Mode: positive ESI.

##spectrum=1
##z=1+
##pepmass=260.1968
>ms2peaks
70.065: 49 = C4H8N+ (loss of C8H18N2O3),
72.081: 29 = C4H10N+ (loss of C8H16N2O3),
84.045: 40 = C4H6NO+ (loss of C8H20N2O2),
84.081: 100 = C5H10N+ (loss of C7H16N2O3),
105.971: 15,
110.035: 93 = C4H4N3O+ (loss of C8H22O2),
110.072: 49 = C5H8N3+ (loss of C7H18O3),
111.038: 50,
127.061: 78,
128.045: 74 = C4H6N3O2+ (loss of C8H20O),
128.065: 57,
129.102: 23 = C6H13N2O+ (loss of C6H13NO2),
151.093: 15,
183.112: 34 = C9H15N2O2+ (loss of C3H11NO),
243.171: 21 = C12H23N2O3+ (loss of NH3),
260.197: 56 = C12H26N3O3+ (precursor)
Annotation: Tentatively H-Lys-Leu-OH, CC(C)CC(NC(=O)C(N)CCCCN)C(=O)O or a related isomer (C12H25N3O3, [M+H]+). Likely class: Carboxylic acids and derivatives. A better scan would help confirm this. Estimated probability 0.53. Retention 93 s. Energy setting: 32.
Possible structures for C12H25N3O3 [M+H]+ (probability): H-Lys-Leu-OH, CC(C)CC(NC(=O)C(N)CCCCN)C(=O)O 0.53; Lysyl-Isoleucine, CCC(C)C(NC(=O)C(N)CCCCN)C(=O)O 0.04; other 0.43

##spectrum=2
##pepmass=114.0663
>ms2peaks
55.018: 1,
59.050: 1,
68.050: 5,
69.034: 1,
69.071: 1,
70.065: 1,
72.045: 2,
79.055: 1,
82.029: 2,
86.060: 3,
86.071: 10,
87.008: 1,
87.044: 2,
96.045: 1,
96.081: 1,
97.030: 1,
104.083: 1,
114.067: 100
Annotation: Likely Creatinine, CN1CC(=O)NC1=N or a close isomer (C4H7N3O, [M+H]+). Retention 96 s. Energy setting: 32.

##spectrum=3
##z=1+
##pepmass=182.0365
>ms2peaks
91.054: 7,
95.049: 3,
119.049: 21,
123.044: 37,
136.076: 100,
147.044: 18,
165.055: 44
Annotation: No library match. No formula scored well. Low-mass fragments fit 91.054 C7H7+. The spectrum may be mixed. Retention 95 s. Energy setting: 32.

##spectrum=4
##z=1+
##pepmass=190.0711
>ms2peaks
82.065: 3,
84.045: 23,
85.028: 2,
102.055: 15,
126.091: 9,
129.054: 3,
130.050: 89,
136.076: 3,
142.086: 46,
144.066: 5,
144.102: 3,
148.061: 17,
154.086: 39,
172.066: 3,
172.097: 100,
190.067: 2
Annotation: The ion is C7H12NO5+. A better scan would help confirm this. The spectrum may be mixed. Retention 94 s. Energy setting: 32.

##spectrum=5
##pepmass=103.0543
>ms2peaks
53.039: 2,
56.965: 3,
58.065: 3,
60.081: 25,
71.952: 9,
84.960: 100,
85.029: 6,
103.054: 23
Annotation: The ion is C8H7+. A better scan would help confirm this. Much of the strong signal is not assigned to this ion. The spectrum may be mixed. Retention 99 s. Energy setting: 32.

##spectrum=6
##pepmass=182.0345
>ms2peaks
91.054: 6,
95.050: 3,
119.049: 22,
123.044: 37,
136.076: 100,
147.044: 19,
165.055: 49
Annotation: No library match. No formula scored well. The spectrum may be mixed. Retention 97 s. Energy setting: 32.

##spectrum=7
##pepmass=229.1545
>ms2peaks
58.065: 1 = C3H8N+ (loss of C8H13NO3),
60.081: 2 = C3H10N+ (loss of C8H11NO3),
70.065: 4 = C4H8N+ (loss of C7H13NO3),
86.097: 4 = C5H12N+ (loss of C6H9NO3),
114.055: 1 = C5H8NO2+ (loss of C6H13NO),
116.071: 1 = C5H10NO2+ (loss of C6H11NO),
124.076: 2 = C7H10NO+ (loss of C4H11NO2),
142.087: 13 = C7H12NO2+ (loss of C4H9NO),
170.081: 1 = C8H12NO3+ (loss of C3H9N),
210.992: 1,
229.155: 100 = C11H21N2O3+ (precursor)
Annotation: [M]+ of C11H21N2O3; best candidate, uncertain: Tmap, CC(C(=O)N1CCCC1C(=O)[O-])[N+](C)(C)C. Likely class: Carboxylic acids and derivatives. Estimated probability 0.69. Retention 96 s. Energy setting: 32.
Possible structures for C11H20N2O3 [M]+ (probability): Tmap, CC(C(=O)N1CCCC1C(=O)[O-])[N+](C)(C)C 0.69; other 0.31

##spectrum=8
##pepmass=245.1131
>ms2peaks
70.065: 14 = C4H8N+ (loss of C6H9NO5),
84.044: 27 = C4H6NO+ (loss of C6H11NO4),
88.040: 2,
102.055: 5 = C4H8NO2+ (loss of C6H9NO3),
104.108: 2,
116.071: 80 = C5H10NO2+ (loss of C5H7NO3),
130.050: 2,
181.097: 13 = C9H13N2O2+ (loss of CH2O2 + H2O),
185.056: 5 = C7H9N2O4+ (loss of C3H8O),
209.092: 13 = C10H13N2O3+ (loss of 2 H2O),
227.103: 100 = C10H15N2O4+ (loss of H2O)
Annotation: Tentatively Glu-Pro, NC(CCC(=O)O)C(=O)N1CCCC1C(=O)O or a related isomer (C10H16N2O5, [M+H]+). Likely class: Carboxylic acids and derivatives. Estimated probability 0.69. Retention 96 s. Energy setting: 32.
Possible structures for C10H16N2O5 [M+H]+ (probability): Glu-Pro, NC(CCC(=O)O)C(=O)N1CCCC1C(=O)O 0.69; other 0.31

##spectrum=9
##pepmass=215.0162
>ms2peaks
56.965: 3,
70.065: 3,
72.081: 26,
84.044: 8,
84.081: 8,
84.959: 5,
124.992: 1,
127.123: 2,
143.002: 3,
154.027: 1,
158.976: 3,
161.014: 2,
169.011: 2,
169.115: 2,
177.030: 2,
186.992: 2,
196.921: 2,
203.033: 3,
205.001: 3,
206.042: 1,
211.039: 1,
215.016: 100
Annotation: Likely inorganic or metal-containing ion. A better scan would help confirm this. Estimated probability 0.78. Retention 98 s. Energy setting: 32.

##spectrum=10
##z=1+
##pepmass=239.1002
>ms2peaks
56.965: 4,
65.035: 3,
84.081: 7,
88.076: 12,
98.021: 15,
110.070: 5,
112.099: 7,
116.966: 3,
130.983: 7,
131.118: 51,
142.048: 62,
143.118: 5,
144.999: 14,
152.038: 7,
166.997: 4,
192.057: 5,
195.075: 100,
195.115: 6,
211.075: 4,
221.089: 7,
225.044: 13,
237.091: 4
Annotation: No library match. Ranked ion formulas (unconfirmed): C9H16N2NaO4+ 0.14. Low-mass fragments fit 131.118 C6H15N2O+, 88.076 C4H10NO+, 84.081 C5H10N+. Retention 94 s. Energy setting: 32.

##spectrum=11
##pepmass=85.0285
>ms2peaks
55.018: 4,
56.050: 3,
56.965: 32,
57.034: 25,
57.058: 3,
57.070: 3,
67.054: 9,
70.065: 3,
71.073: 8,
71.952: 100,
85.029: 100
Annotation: Tentative composition C4H5O2+. This ion alone may not settle the call. The spectrum may be mixed. Retention 97 s. Energy setting: 32.

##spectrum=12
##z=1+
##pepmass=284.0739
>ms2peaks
71.013: 1 = C3H3O2+,
71.022: 1,
92.047: 1 = C4H7NNa+ (loss of C6H8O7),
110.072: 2,
153.015: 2 = C5H6NaO4+ (loss of C5H9NO3),
166.048: 1 = C6H9NNaO3+ (loss of C4H6O4),
169.011: 1 = C5H6NaO5+ (loss of C5H9NO2),
171.027: 1 = C5H8NaO5+ (loss of C5H7NO2),
187.021: 1 = C5H8NaO6+ (loss of C5H7NO),
194.043: 1 = C7H9NNaO4+ (loss of C3H6O3),
197.006: 3 = C6H6NaO6+ (loss of C4H9NO),
215.016: 12 = C6H8NaO7+ (loss of C4H7N),
224.053: 1 = C8H11NNaO5+ (loss of C2H4O2),
266.065: 1,
269.981: 1,
284.074: 100 = C10H15NNaO7+ (precursor)
Annotation: Ion C10H15NNaO7+, likely [M+Na]+ of C10H15NO7; structure open. Estimated probability 0.75. Retention 99 s. Energy setting: 32.

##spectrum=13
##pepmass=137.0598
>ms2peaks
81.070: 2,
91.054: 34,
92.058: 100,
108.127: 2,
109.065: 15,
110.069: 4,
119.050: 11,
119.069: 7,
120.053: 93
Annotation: Ion C8H9O2+, likely [M+H]+ of C8H8O2; structure open. Much of the strong signal is not assigned to this ion. The spectrum may be mixed. Retention 99 s. Energy setting: 32.

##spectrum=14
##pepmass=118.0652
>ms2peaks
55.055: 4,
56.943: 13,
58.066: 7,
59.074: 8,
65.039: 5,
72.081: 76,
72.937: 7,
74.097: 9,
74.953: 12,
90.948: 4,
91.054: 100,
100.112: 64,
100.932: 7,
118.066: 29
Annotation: The ion is C8H8N+. A better scan would help confirm this. The spectrum may be mixed. Retention 99 s. Energy setting: 32.

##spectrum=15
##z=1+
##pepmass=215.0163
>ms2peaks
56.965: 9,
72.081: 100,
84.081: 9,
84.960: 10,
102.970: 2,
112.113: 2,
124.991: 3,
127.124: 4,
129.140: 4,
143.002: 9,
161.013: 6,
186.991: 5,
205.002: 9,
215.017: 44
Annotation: Likely inorganic or metal-containing ion. A better scan would help confirm this. Estimated probability 0.78. Retention 94 s. Energy setting: 32.

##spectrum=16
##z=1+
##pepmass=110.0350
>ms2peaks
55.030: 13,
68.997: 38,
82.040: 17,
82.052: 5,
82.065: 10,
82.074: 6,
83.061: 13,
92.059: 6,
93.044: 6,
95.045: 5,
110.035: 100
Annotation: The ion is C4H4N3O+. A better scan would help confirm this. The spectrum may be mixed. Retention 93 s. Energy setting: 32.

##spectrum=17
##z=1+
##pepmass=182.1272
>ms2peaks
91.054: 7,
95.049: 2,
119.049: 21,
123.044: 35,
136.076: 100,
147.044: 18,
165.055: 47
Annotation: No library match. No formula scored well. Low-mass fragments fit 136.076 C8H10NO+, 91.054 C7H7+. Commonly read as 136.076 (tyrosine immonium), though other structures fit. The spectrum may be mixed. Retention 95 s. Energy setting: 32.

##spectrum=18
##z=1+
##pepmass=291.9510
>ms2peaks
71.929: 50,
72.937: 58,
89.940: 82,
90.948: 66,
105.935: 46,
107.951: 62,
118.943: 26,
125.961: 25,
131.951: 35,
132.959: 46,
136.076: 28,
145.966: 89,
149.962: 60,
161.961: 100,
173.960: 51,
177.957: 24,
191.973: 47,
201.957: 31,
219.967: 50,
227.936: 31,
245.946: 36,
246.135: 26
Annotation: Likely inorganic or metal-containing ion. Estimated probability 0.80. Retention 99 s. Energy setting: 32.

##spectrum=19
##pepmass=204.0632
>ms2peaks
52.999: 4 = CH2NaO+ (loss of C8H9NO2),
60.045: 5 = C2H6NO+ (loss of C7H5NaO2),
60.081: 9,
84.045: 22 = C4H6NO+ (loss of C5H5NaO2),
84.081: 6 = C5H10N+ (loss of C4HNaO3),
85.028: 50 = C4H5O2+ (loss of C5H6NNaO),
98.060: 4 = C5H8NO+ (loss of C4H3NaO2),
112.112: 36,
113.115: 9,
126.055: 47 = C6H8NO2+ (loss of C3H3NaO),
129.139: 50,
130.143: 9,
138.054: 26 = C7H8NO2+ (loss of C2H3NaO),
144.066: 14 = C6H10NO3+ (loss of C3HNa),
145.049: 11 = C7H8NNaO+•,
168.066: 6 = C8H10NO3+ (loss of CHNa),
186.076: 5,
204.062: 100 = C9H11NNaO3+ (precursor)
Annotation: The ion is C9H11NNaO3+. This ion alone may not settle the call. Estimated probability 0.92. Retention 95 s. Energy setting: 32.

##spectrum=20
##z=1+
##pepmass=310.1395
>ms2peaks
84.045: 20 = C4H6NO+,
84.081: 11 = C5H10N+,
119.049: 5 = C8H7O+ (loss of C6H13N3O4),
120.014: 3,
129.019: 4,
130.050: 39 = C5H8NO3+ (loss of C9H12N2O2),
130.087: 7 = C6H12NO2+ (loss of C8H8N2O3),
136.040: 5 = C7H6NO2+ (loss of C7H14N2O3),
136.076: 100 = C8H10NO+ (loss of C6H10N2O4),
147.048: 4,
147.076: 69 = C5H11N2O3+ (loss of C9H9NO2),
147.114: 7 = C6H15N2O2+ (loss of C8H5NO3),
181.062: 6 = C8H9N2O3+ (loss of C6H11NO2),
181.097: 6 = C9H13N2O2+ (loss of C5H7NO3),
209.058: 3,
247.144: 7,
264.098: 7 = C12H14N3O4+ (loss of C2H6O),
276.088: 9,
293.113: 8 = C14H17N2O5+ (loss of NH3)
Annotation: Likely tyrosylglutamine, NC(=O)CCC(NC(=O)C(N)Cc1ccc(O)cc1)C(=O)O or a close isomer (C14H19N3O5, [M+H]+). Likely class: Carboxylic acids and derivatives. Estimated probability 0.76. Retention 100 s. Energy setting: 32.
Possible structures for C14H19N3O5 [M+H]+ (probability): tyrosylglutamine, NC(=O)CCC(NC(=O)C(N)Cc1ccc(O)cc1)C(=O)O 0.76; other 0.24

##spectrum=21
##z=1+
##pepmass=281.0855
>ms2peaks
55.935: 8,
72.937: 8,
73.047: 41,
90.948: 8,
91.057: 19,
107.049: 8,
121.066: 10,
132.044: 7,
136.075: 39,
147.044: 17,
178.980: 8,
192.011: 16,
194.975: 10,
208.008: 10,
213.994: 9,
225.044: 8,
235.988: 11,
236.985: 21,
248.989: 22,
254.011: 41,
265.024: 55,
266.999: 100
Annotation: The ion is C9H14N4NaO5+. This ion alone may not settle the call. Much of the strong signal is not assigned to this ion. Retention 95 s. Energy setting: 32.

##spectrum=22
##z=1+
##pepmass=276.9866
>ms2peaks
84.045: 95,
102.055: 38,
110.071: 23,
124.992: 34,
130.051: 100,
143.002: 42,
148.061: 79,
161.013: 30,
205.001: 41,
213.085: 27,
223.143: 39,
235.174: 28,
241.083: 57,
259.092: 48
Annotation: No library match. No formula scored well. Retention 94 s. Energy setting: 32.

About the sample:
Sample origin: Homo sapiens
Mass spectrometer: Thermo Q Exactive HF-X Orbitrap
Study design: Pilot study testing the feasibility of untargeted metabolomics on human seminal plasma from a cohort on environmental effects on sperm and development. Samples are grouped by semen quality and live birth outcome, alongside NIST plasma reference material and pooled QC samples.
This injection: material: seminal plasma; birth outcome: Live birth; clinical group: normal semen quality; seminal quality: NSQ
Project: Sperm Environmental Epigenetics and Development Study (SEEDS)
